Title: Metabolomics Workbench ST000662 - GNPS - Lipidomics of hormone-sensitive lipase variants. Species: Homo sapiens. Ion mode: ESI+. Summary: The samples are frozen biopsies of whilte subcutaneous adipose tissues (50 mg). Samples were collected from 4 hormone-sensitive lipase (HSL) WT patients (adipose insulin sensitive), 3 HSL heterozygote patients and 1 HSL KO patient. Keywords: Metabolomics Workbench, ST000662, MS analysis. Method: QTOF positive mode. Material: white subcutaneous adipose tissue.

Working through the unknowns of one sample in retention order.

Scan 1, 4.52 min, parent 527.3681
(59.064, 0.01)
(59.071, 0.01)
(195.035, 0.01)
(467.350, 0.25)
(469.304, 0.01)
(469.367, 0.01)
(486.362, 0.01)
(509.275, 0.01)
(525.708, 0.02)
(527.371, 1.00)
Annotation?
Best ion formula, uncertain: C31H52NaO5+. Another ion of the same compound would help confirm this. Confidence 0.77.
Peaks: 527.371 = C31H52NaO5+ (precursor); 467.350 = C29H48NaO3+ (C2H4O2 lost)

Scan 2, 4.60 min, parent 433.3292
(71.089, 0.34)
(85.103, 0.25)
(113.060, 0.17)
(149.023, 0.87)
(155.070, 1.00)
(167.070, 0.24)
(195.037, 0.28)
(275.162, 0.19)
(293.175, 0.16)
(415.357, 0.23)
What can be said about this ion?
C27H45O4+; most likely C27H44O4 as [M+H]+. No structure assigned. Class: Benzene and substituted derivatives. Confidence 0.81.
Ranked candidates for C27H44O4 [M+H]+: 2-O-decyl 1-O-nonyl benzene-1,2-dicarboxylate, CCCCCCCCCCOC(=O)c1ccccc1C(=O)OCCCCCCCCC 0.07; CC(CCCOC(=O)c1ccccc1C(=O)OCCC(C)CC(C)(C)C)CC(C)(C)C (in silico) 0.05; 4-O-decyl 1-O-nonyl benzene-1,4-dicarboxylate, CCCCCCCCCCOC(=O)c1ccc(C(=O)OCCCCCCCCC)cc1 0.04; something else 0.84
Peaks: 293.175 = C17H25O4+ (C10H20 lost); 167.070 = C9H11O3+; 155.070 = C8H11O3+; 149.023 = C8H5O3+; 113.060 = C6H9O2+

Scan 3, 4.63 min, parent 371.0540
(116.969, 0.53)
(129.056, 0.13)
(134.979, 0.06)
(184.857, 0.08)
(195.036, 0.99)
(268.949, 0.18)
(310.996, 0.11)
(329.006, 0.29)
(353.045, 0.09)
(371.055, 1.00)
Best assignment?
Likely metal adduct ion. Confidence 0.78.

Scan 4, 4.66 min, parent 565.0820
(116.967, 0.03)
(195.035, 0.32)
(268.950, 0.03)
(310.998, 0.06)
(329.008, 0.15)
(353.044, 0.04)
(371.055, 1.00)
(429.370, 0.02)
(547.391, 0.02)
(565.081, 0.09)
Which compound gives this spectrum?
Ranked ion formulas (unconfirmed): C27H22N2O8PS+ 0.11. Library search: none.

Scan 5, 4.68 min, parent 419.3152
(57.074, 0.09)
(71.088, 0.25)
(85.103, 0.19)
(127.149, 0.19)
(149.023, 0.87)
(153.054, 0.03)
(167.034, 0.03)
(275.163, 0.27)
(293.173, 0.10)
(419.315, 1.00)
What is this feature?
[M+H]+ of C26H42O4; probably Diisononyl phthalate, CC(C)CCCCCCOC(=O)c1ccccc1C(=O)OCCCCCCC(C)C or a near isomer. Class: Benzene and substituted derivatives. Confidence 0.88.
Ranked candidates for C26H42O4 [M+H]+: Diisononyl phthalate, CC(C)CCCCCCOC(=O)c1ccccc1C(=O)OCCCCCCC(C)C 0.42; Bis(3,5,5-trimethylhexyl) phthalate, CC(CCOC(=O)c1ccccc1C(=O)OCCC(C)CC(C)(C)C)CC(C)(C)C 0.08; something else 0.50
Peaks: 419.315 = C26H43O4+ (precursor); 275.163 = C17H23O3+ (C9H20O lost); 149.023 = C8H5O3+; 127.149 = C9H19+

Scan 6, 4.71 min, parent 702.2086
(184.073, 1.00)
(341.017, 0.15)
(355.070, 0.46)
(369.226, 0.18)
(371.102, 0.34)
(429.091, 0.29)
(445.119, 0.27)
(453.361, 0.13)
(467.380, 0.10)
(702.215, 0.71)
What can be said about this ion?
Likely siloxane background ion. Confidence 0.95.

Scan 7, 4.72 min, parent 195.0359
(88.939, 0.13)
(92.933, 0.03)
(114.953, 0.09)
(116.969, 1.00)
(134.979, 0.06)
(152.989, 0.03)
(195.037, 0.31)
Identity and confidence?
Likely inorganic or metal-containing ion. Confidence 0.80.

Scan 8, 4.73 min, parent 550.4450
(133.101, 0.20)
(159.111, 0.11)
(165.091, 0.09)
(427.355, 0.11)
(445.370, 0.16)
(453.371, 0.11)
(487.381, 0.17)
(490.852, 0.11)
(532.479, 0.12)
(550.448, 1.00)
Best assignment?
Best ion formula, uncertain: C33H60NO5+.

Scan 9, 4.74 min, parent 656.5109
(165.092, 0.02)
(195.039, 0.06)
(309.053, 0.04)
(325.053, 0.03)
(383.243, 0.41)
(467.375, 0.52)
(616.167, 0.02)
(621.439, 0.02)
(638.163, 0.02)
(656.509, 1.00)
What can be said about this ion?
Best ion formula, uncertain: C37H70NO8+.
Peaks: 656.509 = C37H70NO8+ (precursor); 467.375 = C28H51O5+ (C9H19NO3 lost); 383.243 = C21H35O6+

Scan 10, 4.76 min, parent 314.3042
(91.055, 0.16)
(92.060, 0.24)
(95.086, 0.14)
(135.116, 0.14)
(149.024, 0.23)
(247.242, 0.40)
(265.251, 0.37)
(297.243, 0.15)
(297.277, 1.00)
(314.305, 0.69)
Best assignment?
Best ion formula, uncertain: C19H40NO2+. Another ion of the same compound would help confirm this. Confidence 0.72.
Peaks: 314.305 = C19H40NO2+ (precursor); 297.277 = C19H37O2+ (NH3 lost); 247.242 = C18H31+ (CH9NO2 lost); 95.086 = C7H11+; 91.055 = C7H7+

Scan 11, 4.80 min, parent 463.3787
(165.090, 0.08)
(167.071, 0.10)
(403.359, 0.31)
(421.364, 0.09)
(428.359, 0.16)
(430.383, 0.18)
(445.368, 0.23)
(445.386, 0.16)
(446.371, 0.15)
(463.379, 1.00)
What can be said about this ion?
Ion formula C29H51O4+; adduct and structure open. A better scan would help confirm this.

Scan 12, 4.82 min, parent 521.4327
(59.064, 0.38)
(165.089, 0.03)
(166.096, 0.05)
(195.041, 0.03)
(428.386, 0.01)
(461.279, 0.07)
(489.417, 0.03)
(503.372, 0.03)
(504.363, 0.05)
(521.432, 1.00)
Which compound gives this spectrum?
Best ion formula, uncertain: C31H57N2O4+. Another ion of the same compound would help confirm this.

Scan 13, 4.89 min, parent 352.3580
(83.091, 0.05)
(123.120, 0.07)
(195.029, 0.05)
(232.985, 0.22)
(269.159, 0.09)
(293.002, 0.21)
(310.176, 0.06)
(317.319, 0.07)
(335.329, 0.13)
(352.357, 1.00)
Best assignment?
No formula scored well. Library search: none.

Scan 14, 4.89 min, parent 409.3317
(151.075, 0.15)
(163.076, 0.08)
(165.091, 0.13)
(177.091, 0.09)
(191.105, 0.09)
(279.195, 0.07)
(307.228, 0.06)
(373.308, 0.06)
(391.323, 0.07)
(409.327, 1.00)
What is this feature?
Losses from the precursor: H2O to 391.323. No formula scored well. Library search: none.

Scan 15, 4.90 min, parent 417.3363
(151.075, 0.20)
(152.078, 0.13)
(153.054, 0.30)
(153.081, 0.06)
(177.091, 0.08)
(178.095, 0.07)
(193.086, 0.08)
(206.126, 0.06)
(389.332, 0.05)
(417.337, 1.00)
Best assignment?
Best ion formula, uncertain: C27H45O3+. Confidence 0.70.
Peaks: 417.337 = C27H45O3+ (precursor); 193.086 = C11H13O3+; 177.091 = C11H13O2+; 153.054 = C8H9O3+; 151.075 = C9H11O2+
